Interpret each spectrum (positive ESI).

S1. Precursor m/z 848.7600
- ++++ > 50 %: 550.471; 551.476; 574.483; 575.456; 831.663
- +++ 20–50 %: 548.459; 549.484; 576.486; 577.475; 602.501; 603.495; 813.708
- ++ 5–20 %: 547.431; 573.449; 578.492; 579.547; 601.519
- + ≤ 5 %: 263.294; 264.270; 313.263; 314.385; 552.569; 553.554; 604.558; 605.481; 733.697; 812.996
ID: Composition C53H100NO6+; not identified further. What was isolated is the M+2 isotope of that ion. RT 27.2 min.

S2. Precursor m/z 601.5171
- ++++ > 50 %: 95.085 [C7H11+]; 601.520 [C39H69O4+ precursor]
- +++ 20–50 %: 109.101 [C8H13+]; 121.101 [C9H13+]; 123.117 [C9H15+]; 135.117 [C10H15+]; 263.237 [C18H31O+]
- ++ 5–20 %: 93.070 [C7H9+]; 97.101 [C7H13+]; 107.085 [C8H11+]; 111.117 [C8H15+]; 119.086 [C9H11+]; 133.101 [C10H13+]; 137.133 [C10H17+]; 147.117 [C11H15+]; 149.133 [C11H17+]; 151.148 [C11H19+]; 161.133 [C12H17+]; 163.148 [C12H19+]; 175.148 [C13H19+]; 245.226 [C18H29+]; 247.242 [C18H31+]; 265.253 [C18H33O+]; 527.483 [C36H63O2+]; 545.493 [C36H65O3+]
- + ≤ 5 %: 91.054 [C7H7+]; 97.065 [C6H9O+]; 105.070 [C8H9+]; 111.080 [C7H11O+]; 125.096 [C8H13O+]; 139.112 [C9H15O+]; 153.127 [C10H17O+]; 165.164 [C12H21+]; 177.164 [C13H21+]; 189.164 [C14H21+]; 339.289 [C21H39O3+]
ID: Tentative composition C39H69O4+. RT 27.7 min.

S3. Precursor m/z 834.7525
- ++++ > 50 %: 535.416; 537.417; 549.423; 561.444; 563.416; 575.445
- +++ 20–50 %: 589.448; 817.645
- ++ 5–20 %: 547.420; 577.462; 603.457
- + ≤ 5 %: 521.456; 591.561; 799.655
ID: Tentative composition C52H100NO6+. Some main peaks are unassigned, so the spectrum may be mixed. RT 27.4 min.

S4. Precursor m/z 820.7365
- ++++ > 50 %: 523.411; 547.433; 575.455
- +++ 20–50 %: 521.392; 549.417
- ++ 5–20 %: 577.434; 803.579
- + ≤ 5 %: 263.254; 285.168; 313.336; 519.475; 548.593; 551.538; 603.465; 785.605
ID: Composition C51H98NO6+; not identified further. A better scan would help confirm this. Some main peaks are unassigned, so the spectrum may be mixed. RT 27.2 min.

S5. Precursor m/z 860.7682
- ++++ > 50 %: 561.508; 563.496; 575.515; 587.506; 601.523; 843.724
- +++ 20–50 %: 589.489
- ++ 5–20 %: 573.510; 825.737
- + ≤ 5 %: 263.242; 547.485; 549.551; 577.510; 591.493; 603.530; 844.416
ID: Composition C54H102NO6+; not identified further. A better scan would help confirm this. RT 27.4 min.

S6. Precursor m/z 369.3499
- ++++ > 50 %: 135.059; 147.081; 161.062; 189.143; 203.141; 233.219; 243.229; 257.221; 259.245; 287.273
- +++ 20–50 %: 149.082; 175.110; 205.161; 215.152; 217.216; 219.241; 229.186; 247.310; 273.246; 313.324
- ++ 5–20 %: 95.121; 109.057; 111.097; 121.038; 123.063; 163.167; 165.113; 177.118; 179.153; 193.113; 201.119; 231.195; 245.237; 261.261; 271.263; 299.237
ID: Tentative composition C27H45+. A better scan would help confirm this. Some main peaks are unassigned, so the spectrum may be mixed. RT 27.8 min.

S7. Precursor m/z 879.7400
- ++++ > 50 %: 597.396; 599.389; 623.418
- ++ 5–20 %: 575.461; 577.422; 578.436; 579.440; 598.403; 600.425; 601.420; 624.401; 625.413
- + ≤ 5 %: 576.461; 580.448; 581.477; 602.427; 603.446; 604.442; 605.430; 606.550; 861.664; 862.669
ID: Composition C55H100NaO6+; not identified further. A better scan would help confirm this. Some main peaks are unassigned, so the spectrum may be mixed. RT 27.7 min.

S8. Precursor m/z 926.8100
- ++++ > 50 %: 627.534 [C41H71O4+]; 629.551 [C41H73O4+]
- +++ 20–50 %: 95.085 [C7H11+]; 109.101 [C8H13+]; 121.101 [C9H13+]; 135.117 [C10H15+]; 265.253 [C18H33O+]; 599.504 [C39H67O4+]; 601.520 [C39H69O4+]; 603.535 [C39H71O4+]
- ++ 5–20 %: 91.054 [C7H7+]; 93.070 [C7H9+]; 97.101 [C7H13+]; 105.070 [C8H9+]; 107.085 [C8H11+]; 111.117 [C8H15+]; 119.086 [C9H11+]; 123.117 [C9H15+]; 131.086 [C10H11+]; 133.101 [C10H13+]; 137.132 [C10H17+]; 147.117 [C11H15+]; 149.133 [C11H17+]; 151.148 [C11H19+]; 161.133 [C12H17+]; 163.148 [C12H19+]; 175.148 [C13H19+]; 247.242 [C18H31+]; 263.237 [C18H31O+]; 289.253 [C20H33O+]; 291.269 [C20H35O+]; 339.290 [C21H39O3+]; 578.523; 579.527; 604.540; 605.541
ID: Tentative composition C59H108NO6+. RT 27.7 min.

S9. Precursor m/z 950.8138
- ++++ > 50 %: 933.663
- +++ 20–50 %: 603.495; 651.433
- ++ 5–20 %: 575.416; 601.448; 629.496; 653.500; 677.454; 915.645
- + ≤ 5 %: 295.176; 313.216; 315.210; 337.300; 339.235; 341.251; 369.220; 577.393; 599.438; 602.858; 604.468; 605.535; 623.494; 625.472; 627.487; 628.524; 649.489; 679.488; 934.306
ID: Tentative composition C61H108NO6+. Some main peaks are unassigned, so the spectrum may be mixed. RT 27.5 min.

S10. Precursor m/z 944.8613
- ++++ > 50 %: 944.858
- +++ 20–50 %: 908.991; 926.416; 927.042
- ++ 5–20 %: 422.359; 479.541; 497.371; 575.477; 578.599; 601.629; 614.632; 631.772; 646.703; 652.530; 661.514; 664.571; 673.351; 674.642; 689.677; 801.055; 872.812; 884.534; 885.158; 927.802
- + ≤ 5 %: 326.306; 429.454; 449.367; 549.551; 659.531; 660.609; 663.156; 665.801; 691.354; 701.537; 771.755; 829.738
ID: Tentative composition C60H114NO6+. RT 27.7 min.

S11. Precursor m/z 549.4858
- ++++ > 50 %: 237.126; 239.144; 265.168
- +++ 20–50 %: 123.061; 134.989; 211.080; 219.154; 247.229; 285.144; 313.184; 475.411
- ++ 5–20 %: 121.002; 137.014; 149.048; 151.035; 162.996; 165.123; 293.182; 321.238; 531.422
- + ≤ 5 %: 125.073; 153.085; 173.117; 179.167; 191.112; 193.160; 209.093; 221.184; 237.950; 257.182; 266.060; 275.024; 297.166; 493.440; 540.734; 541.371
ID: Composition C35H65O4+; not identified further. A better scan would help confirm this. RT 27.6 min.

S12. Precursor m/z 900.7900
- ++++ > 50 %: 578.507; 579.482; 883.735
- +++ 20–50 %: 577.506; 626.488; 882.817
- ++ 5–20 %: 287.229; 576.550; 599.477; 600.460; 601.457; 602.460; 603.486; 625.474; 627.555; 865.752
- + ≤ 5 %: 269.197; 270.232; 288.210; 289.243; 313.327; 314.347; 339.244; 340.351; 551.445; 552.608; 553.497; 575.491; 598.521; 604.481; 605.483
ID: Composition C57H104NO6+; not identified further. What was isolated is the M+2 isotope of that ion. RT 27.5 min.

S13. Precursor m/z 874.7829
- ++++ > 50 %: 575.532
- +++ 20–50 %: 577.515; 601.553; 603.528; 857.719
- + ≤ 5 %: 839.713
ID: Tentative composition C55H104NO6+. RT 27.6 min.

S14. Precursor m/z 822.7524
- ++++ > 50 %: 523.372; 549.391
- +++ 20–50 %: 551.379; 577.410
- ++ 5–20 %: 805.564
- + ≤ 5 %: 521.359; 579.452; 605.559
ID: Composition C51H100NO6+; not identified further. A better scan would help confirm this. Some main peaks are unassigned, so the spectrum may be mixed. RT 27.8 min.

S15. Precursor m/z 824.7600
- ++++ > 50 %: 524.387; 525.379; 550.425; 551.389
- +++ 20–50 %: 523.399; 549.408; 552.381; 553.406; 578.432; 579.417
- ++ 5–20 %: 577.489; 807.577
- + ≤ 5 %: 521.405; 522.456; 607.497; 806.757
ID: Tentative composition C51H100NO6+. What was isolated is the M+2 isotope of that ion. RT 27.6 min.

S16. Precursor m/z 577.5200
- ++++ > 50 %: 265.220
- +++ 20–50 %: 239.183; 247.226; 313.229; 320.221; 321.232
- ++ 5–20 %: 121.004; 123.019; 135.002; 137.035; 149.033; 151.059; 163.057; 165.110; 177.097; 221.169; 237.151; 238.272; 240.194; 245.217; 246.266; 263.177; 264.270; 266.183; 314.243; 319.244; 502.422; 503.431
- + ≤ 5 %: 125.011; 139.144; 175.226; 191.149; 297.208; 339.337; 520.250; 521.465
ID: Tentative composition C37H69O4+. A better scan would help confirm this. Some main peaks are unassigned, so the spectrum may be mixed. RT 27.7 min.

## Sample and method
Acquired on: LTQ Velos ETD
Run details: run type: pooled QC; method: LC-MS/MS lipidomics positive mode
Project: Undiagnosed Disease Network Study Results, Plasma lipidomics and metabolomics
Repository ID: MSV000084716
